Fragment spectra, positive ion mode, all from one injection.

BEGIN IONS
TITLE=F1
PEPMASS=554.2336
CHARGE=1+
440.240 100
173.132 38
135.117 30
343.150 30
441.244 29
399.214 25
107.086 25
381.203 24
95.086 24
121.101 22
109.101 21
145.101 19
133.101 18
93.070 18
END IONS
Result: Fragments with one fitting formula: 109.101 C8H13+, 107.086 C8H11+, 95.086 C7H11+, 93.070 C7H9+. Eluted at 559 s.

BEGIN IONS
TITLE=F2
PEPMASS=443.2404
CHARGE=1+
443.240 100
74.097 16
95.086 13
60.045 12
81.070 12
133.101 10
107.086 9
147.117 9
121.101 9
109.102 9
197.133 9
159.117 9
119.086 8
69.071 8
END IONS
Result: Best ion formula, uncertain: C24H36NaO6+. Eluted at 547 s.
Peaks:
m/z 443.240 C24H36NaO6+ precursor
m/z 197.133 C15H17+
m/z 119.086 C9H11+
m/z 109.102 C8H13+
m/z 107.086 C8H11+
m/z 95.086 C7H11+
m/z 81.070 C6H9+
m/z 69.071 C5H9+

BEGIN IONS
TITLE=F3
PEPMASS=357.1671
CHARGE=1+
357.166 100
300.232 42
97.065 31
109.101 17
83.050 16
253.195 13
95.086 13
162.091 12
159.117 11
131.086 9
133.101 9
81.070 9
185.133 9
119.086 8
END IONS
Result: Best ion formula, uncertain: C19H26NaO5+. Eluted at 557 s.
Peaks:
m/z 357.166 C19H26NaO5+ precursor
m/z 119.086 C9H11+
m/z 109.101 C8H13+
m/z 97.065 C6H9O+
m/z 95.086 C7H11+
m/z 83.050 C5H7O+
m/z 81.070 C6H9+

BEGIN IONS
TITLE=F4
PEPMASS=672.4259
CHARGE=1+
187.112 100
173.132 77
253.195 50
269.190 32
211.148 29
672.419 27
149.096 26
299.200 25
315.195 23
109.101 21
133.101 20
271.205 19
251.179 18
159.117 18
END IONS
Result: Ranked ion formulas (unconfirmed): C42H58NO6+ 0.56. If C42H58NO6+: fragment formulas: 315.195 C20H27O3+, 299.200 C20H27O2+, 271.205 C19H27O+, 269.190 C19H25O+, 253.195 C19H25+, 251.179 C19H23+, 211.148 C16H19+, 187.112 C13H15O+, 149.096 C10H13O+, 109.101 C8H13+. Eluted at 562 s.

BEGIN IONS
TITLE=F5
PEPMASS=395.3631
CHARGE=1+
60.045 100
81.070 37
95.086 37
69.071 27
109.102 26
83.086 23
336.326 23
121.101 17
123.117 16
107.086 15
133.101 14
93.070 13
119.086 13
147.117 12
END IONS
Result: Best ion formula, uncertain: C24H47N2O2+. This ion alone may not settle the call. Eluted at 568 s.
Peaks:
m/z 336.326 C22H42NO+ loss of C2H5NO
m/z 119.086 C9H11+
m/z 109.102 C8H13+
m/z 107.086 C8H11+
m/z 95.086 C7H11+
m/z 93.070 C7H9+
m/z 83.086 C6H11+
m/z 81.070 C6H9+
m/z 69.071 C5H9+
m/z 60.045 C2H6NO+

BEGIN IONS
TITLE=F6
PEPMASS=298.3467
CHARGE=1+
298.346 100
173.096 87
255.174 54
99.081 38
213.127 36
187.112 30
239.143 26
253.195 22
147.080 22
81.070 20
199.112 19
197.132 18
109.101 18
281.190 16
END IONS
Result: Composition C20H44N+; not identified further. This scan alone may not settle the call. Much of the strong signal is not assigned to this ion. Eluted at 563 s.

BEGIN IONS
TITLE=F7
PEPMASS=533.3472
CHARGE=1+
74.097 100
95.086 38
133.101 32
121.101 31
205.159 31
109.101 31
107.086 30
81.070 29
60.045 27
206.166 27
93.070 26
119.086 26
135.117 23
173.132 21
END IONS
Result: Fragments with one fitting formula: 119.086 C9H11+, 109.101 C8H13+, 107.086 C8H11+, 95.086 C7H11+, 93.070 C7H9+, 81.070 C6H9+, 74.097 C4H12N+. Eluted at 562 s.

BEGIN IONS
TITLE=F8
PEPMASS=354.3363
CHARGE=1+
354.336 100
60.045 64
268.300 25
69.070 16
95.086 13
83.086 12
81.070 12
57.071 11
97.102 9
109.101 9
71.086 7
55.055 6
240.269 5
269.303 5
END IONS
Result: Ion C22H44NO2+, likely [M+H]+ of C22H43NO2; structure open. Eluted at 558 s.
Peaks:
m/z 354.336 C22H44NO2+ precursor
m/z 268.300 C18H38N+ loss of C4H6O2
m/z 240.269 C16H34N+
m/z 109.101 C8H13+
m/z 97.102 C7H13+
m/z 95.086 C7H11+
m/z 83.086 C6H11+
m/z 81.070 C6H9+
m/z 71.086 C5H11+
m/z 69.070 C5H9+
m/z 60.045 C2H6NO+
m/z 57.071 C4H9+
m/z 55.055 C4H7+

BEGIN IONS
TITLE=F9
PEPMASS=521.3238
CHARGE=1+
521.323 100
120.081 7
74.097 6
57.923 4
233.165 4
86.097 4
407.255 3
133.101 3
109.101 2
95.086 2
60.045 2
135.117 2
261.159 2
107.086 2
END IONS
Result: Fragments with one fitting formula: 120.081 C8H10N+, 109.101 C8H13+, 107.086 C8H11+, 95.086 C7H11+, 86.097 C5H12N+. Commonly read as 120.081 (phenylalanine immonium), 86.097 (leucine or isoleucine immonium), though other structures fit. Eluted at 551 s.

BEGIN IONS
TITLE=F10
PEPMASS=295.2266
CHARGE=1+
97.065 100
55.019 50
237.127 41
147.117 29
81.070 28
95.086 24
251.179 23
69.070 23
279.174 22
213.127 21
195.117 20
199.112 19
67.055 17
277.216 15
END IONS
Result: Ion C18H31O3+, likely [M+H]+ of C18H30O3; structure open. Eluted at 553 s.
Peaks:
m/z 277.216 C18H29O2+ loss of H2O
m/z 97.065 C6H9O+
m/z 95.086 C7H11+
m/z 81.070 C6H9+
m/z 69.070 C5H9+
m/z 67.055 C5H7+
m/z 55.019 C3H3O+

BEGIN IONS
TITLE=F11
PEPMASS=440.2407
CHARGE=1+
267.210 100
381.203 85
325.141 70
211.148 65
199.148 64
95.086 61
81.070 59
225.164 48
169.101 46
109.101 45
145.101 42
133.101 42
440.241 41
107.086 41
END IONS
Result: Best ion formula, uncertain: C24H35NNaO5+. This ion alone may not settle the call. Eluted at 554 s.
Peaks:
m/z 440.241 C24H35NNaO5+ precursor
m/z 381.203 C22H30NaO4+ loss of C2H5NO
m/z 325.141 C18H22NaO4+
m/z 267.210 C20H27+
m/z 225.164 C17H21+
m/z 211.148 C16H19+
m/z 199.148 C15H19+
m/z 169.101 C13H13+
m/z 109.101 C8H13+
m/z 107.086 C8H11+
m/z 95.086 C7H11+
m/z 81.070 C6H9+

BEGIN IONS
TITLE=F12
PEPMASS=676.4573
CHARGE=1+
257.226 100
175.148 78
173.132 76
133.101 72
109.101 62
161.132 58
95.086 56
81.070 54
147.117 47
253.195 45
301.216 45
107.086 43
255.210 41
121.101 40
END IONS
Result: Ranked ion formulas (unconfirmed): C42H62NO6+ 0.35. Fragments with one fitting formula: 109.101 C8H13+, 107.086 C8H11+, 95.086 C7H11+, 81.070 C6H9+. Eluted at 552 s.

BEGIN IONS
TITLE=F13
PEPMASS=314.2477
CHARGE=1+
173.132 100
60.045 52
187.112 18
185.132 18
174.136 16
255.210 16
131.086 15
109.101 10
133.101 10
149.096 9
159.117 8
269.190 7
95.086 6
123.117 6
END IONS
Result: Ion C21H32NO+, likely [M+H]+ of C21H31NO; structure open. Eluted at 570 s.
Peaks:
m/z 269.190 C19H25O+ loss of C2H7N
m/z 255.210 C19H27+ loss of C2H5NO
m/z 187.112 C13H15O+
m/z 149.096 C10H13O+
m/z 109.101 C8H13+
m/z 95.086 C7H11+
m/z 60.045 C2H6NO+
Candidates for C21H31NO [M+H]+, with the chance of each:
CC(C)c1ccc2c(c1)CCC1C(C)(CNC=O)CCCC21C (0.07)
CC(=O)NC1(C)CCCC2(C)c3ccc(C(C)C)cc3CCC12 (in silico) (0.04)
none of these (0.89)

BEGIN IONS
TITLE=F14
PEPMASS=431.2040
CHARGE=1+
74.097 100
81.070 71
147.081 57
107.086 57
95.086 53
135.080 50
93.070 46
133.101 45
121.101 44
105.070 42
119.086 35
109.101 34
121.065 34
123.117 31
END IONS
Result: Ion C22H32NaO7+, likely [M+Na]+ of C22H32O7; structure open. Eluted at 563 s.
Peaks:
m/z 147.081 C10H11O+
m/z 135.080 C9H11O+
m/z 121.065 C8H9O+
m/z 119.086 C9H11+
m/z 109.101 C8H13+
m/z 107.086 C8H11+
m/z 105.070 C8H9+
m/z 95.086 C7H11+
m/z 93.070 C7H9+
m/z 81.070 C6H9+

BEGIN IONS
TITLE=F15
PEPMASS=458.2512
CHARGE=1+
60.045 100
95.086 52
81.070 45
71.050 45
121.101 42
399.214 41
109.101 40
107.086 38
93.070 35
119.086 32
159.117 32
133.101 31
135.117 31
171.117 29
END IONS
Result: Best ion formula, uncertain: C24H37NNaO6+. This ion alone may not settle the call. Eluted at 558 s.
Peaks:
m/z 399.214 C22H32NaO5+ loss of C2H5NO
m/z 119.086 C9H11+
m/z 109.101 C8H13+
m/z 107.086 C8H11+
m/z 95.086 C7H11+
m/z 93.070 C7H9+
m/z 81.070 C6H9+
m/z 71.050 C4H7O+
m/z 60.045 C2H6NO+

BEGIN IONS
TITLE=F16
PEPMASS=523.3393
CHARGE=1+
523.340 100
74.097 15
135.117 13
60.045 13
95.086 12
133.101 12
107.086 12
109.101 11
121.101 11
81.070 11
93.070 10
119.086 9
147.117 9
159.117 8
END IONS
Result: Fragments with one fitting formula: 119.086 C9H11+, 109.101 C8H13+, 107.086 C8H11+, 95.086 C7H11+, 93.070 C7H9+. Eluted at 563 s.

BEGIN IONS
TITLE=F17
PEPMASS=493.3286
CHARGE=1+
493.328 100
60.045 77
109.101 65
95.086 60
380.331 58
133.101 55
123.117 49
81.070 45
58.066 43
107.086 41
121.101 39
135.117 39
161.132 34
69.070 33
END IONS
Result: Fragments with one fitting formula: 109.101 C8H13+, 107.086 C8H11+, 95.086 C7H11+, 81.070 C6H9+. Eluted at 566 s.

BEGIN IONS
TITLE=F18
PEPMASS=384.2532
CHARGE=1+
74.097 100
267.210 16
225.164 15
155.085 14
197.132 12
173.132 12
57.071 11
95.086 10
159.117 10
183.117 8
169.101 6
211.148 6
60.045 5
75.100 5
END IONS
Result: Best ion formula, uncertain: C24H34NO3+. Eluted at 548 s.
Peaks:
m/z 267.210 C20H27+
m/z 225.164 C17H21+
m/z 211.148 C16H19+
m/z 197.132 C15H17+
m/z 183.117 C14H15+
m/z 169.101 C13H13+
m/z 155.085 C12H11+
m/z 95.086 C7H11+
m/z 74.097 C4H12N+
m/z 60.045 C2H6NO+
m/z 57.071 C4H9+

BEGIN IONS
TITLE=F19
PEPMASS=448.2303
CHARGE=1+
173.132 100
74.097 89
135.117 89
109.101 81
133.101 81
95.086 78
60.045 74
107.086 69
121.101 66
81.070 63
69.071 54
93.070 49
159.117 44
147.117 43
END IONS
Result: Best ion formula, uncertain: C22H35NNaO7+. This ion alone may not settle the call. Eluted at 567 s.
Peaks:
m/z 109.101 C8H13+
m/z 107.086 C8H11+
m/z 95.086 C7H11+
m/z 93.070 C7H9+
m/z 81.070 C6H9+
m/z 74.097 C4H12N+
m/z 69.071 C5H9+
m/z 60.045 C2H6NO+

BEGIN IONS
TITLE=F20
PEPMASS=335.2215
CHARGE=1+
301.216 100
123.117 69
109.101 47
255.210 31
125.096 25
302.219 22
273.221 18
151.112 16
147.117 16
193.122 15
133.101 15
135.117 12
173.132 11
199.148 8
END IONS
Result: Ion C20H31O4+, likely [M+H]+ of C20H30O4; structure open. Eluted at 557 s.
Peaks:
m/z 273.221 C19H29O+ loss of CH2O3
m/z 255.210 C19H27+ loss of CH4O4
m/z 199.148 C15H19+
m/z 193.122 C12H17O2+
m/z 151.112 C10H15O+
m/z 125.096 C8H13O+
m/z 109.101 C8H13+
Candidates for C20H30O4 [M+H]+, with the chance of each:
9,13-Epidioxy-8(14)-abieten-18-oic acid, CC(C)C12C=C3CCC4C(C)(C(=O)O)CCCC4(C)C3(CC1)OO2 (0.12)
CC(C)(OO)C1=CC2=CCC3C(C)(C(=O)O)CCCC3(C)C2CC1 (0.05)
CC(C)C1=CC23CCC4C(C)(C(=O)O)CCCC4(C)C2CC1OO3 (0.04)
none of these (0.79)

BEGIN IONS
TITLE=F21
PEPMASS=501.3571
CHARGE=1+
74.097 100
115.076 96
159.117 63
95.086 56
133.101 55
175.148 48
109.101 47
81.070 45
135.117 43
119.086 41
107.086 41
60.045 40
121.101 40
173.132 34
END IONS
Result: Ion C31H49O5+, likely [M+H]+ of C31H48O5; structure open. Eluted at 556 s.
Peaks:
m/z 175.148 C13H19+
m/z 119.086 C9H11+
m/z 115.076 C6H11O2+
m/z 109.101 C8H13+
m/z 107.086 C8H11+
m/z 95.086 C7H11+
m/z 81.070 C6H9+

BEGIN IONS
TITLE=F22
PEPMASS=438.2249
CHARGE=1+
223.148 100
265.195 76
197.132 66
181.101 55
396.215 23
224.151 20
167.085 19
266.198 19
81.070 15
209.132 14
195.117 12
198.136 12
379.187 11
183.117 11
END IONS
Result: Best ion formula, uncertain: C24H33NNaO5+. This ion alone may not settle the call. Eluted at 566 s.
Peaks:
m/z 396.215 C22H31NNaO4+ loss of C2H2O
m/z 379.187 C22H28NaO4+ loss of C2H5NO
m/z 265.195 C20H25+
m/z 223.148 C17H19+
m/z 209.132 C16H17+
m/z 197.132 C15H17+
m/z 195.117 C15H15+
m/z 183.117 C14H15+
m/z 181.101 C14H13+
m/z 167.085 C13H11+
m/z 81.070 C6H9+

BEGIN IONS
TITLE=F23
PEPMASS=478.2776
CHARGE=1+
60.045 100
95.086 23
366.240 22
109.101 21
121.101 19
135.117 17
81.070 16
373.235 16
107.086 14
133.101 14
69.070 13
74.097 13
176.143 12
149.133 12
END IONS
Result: Fragments with one fitting formula: 109.101 C8H13+, 107.086 C8H11+, 95.086 C7H11+, 81.070 C6H9+. Eluted at 556 s.

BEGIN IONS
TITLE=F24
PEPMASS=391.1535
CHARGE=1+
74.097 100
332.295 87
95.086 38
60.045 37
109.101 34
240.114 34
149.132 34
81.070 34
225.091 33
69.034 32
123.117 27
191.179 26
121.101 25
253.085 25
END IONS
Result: Fragments with one fitting formula: 109.101 C8H13+, 95.086 C7H11+, 81.070 C6H9+, 74.097 C4H12N+. Eluted at 555 s.

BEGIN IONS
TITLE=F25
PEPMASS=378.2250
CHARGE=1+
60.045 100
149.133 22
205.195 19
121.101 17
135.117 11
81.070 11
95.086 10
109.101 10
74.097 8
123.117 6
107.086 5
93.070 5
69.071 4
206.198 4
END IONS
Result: Fragments with one fitting formula: 109.101 C8H13+, 107.086 C8H11+, 95.086 C7H11+. Eluted at 560 s.

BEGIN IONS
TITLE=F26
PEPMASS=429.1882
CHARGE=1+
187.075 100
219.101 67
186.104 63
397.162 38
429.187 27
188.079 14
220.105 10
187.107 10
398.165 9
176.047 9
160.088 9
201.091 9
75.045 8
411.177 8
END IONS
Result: Ion C22H30NaO7+, likely [M+Na]+ of C22H30O7; structure open. This scan alone may not settle the call. Eluted at 553 s.
Peaks:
m/z 429.187 C22H30NaO7+ precursor
m/z 411.177 C22H28NaO6+ loss of H2O
m/z 397.162 C21H26NaO6+ loss of CH4O
m/z 219.101 C13H15O3+
m/z 201.091 C13H13O2+
m/z 187.075 C12H11O2+
m/z 186.104 C13H14O+•
m/z 75.045 C3H7O2+

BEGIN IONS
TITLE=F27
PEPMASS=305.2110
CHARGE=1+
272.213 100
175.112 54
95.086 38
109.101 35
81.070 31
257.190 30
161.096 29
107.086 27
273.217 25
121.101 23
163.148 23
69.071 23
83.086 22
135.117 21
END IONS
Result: Ion C19H29O3+, likely [M+H]+ of C19H28O3; structure open. Eluted at 548 s.
Peaks:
m/z 257.190 C18H25O+ loss of CH4O2
m/z 175.112 C12H15O+
m/z 163.148 C12H19+
m/z 161.096 C11H13O+
m/z 109.101 C8H13+
m/z 107.086 C8H11+
m/z 95.086 C7H11+
m/z 83.086 C6H11+
m/z 81.070 C6H9+
m/z 69.071 C5H9+

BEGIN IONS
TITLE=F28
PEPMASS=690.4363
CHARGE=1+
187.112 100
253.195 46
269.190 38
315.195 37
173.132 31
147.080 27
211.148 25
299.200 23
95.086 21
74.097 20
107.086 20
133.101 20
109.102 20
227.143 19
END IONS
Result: Ranked ion formulas (unconfirmed): C42H60NO7+ 0.61. Top candidate: [M+H]+ of C42H59NO7. If C42H60NO7+: assigned ions: 315.195 C20H27O3+, 299.200 C20H27O2+, 269.190 C19H25O+, 253.195 C19H25+, 227.143 C16H19O+, 211.148 C16H19+, 187.112 C13H15O+, 147.080 C10H11O+, 109.102 C8H13+, 107.086 C8H11+, 95.086 C7H11+, 74.097 C4H12N+. Eluted at 565 s.

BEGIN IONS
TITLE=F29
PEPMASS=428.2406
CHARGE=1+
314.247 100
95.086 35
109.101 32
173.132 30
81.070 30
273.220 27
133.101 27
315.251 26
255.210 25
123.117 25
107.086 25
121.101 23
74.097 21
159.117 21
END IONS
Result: Best ion formula, uncertain: C23H35NNaO5+. This ion alone may not settle the call. Eluted at 551 s.
Peaks:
m/z 314.247 C21H32NO+
m/z 255.210 C19H27+
m/z 109.101 C8H13+
m/z 107.086 C8H11+
m/z 95.086 C7H11+
m/z 81.070 C6H9+
m/z 74.097 C4H12N+

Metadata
Source given for the study: environmental samples
Acquired on: Q Exactive HF
Preparation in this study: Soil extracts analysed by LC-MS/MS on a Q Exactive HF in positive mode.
Setting: forest
Method: positive mode LC-MS/MS, Q Exactive HF
Material: forest soil
Study: Tuebingen Forest Soil Meta-Metabolome
